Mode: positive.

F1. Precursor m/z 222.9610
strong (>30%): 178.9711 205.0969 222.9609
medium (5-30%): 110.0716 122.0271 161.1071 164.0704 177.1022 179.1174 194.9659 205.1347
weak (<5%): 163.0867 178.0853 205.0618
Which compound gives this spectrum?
Mass differences fit CO to 194.9659, CO2 to 178.9711. No confident formula. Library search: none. Eluted at 59 s.

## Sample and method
Source given for the study: environmental samples
Mass spectrometer: Q Exactive
Preparation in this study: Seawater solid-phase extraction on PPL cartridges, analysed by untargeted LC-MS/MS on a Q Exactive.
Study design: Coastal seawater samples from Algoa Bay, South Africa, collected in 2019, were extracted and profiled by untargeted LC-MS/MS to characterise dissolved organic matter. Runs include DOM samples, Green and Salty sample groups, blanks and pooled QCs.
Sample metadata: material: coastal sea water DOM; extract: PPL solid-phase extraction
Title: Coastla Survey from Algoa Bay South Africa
